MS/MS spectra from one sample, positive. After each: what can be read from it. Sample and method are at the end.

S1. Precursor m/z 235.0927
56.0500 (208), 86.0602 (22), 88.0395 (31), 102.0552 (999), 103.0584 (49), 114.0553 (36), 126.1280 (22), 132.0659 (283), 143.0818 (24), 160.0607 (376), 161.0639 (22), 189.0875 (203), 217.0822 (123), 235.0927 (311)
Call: Likely Ethylenediaminetriacetic acid, O=C(O)CNCCN(CC(=O)O)CC(=O)O (C8H14N2O6, [M+H]+). Likely class: Carboxylic acids and derivatives. Estimated probability 0.71. tR 3.1 min.
Fragment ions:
235.0927 precursor
217.0822 C8H13N2O5+ (loss of H2O)
189.0875 C7H13N2O4+ (loss of CH2O2)
160.0607 C6H10NO4+ from *CCN(CC(=O)O)CC(=O)O
132.0659 C5H10NO3+
102.0552 C4H8NO2+ from *CCNCC(=O)O
56.0500 C3H6N+
Candidates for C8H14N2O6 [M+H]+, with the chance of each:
Ethylenediaminetriacetic acid, O=C(O)CNCCN(CC(=O)O)CC(=O)O (0.71)
other (0.29)

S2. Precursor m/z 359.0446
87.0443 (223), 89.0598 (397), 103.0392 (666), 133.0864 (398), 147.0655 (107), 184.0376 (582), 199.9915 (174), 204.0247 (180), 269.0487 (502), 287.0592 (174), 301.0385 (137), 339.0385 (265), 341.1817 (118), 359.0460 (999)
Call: Losses from the precursor: HF to 339.0385. By mass alone: 147.0655 C6H11O4+, 133.0864 C6H13O3+, 103.0392 C4H7O3+, 89.0598 C4H9O2+, 87.0443 C4H7O2+. Often a marker: 133.0864 (polyethylene glycol unit), 89.0598 (polyethylene glycol unit); isomers are possible. tR 3.1 min.

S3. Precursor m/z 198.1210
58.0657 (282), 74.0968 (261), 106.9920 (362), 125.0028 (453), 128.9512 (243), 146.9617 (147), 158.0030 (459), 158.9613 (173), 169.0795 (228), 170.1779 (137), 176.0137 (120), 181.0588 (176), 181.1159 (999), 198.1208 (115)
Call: By mass alone: 74.0968 C4H12N+, 58.0657 C3H8N+. tR 3.1 min.

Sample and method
Species: Rattus norvegicus
MS platform: Q Exactive
Sex: female
Study: Nicotine Feeding Response Metabolomics
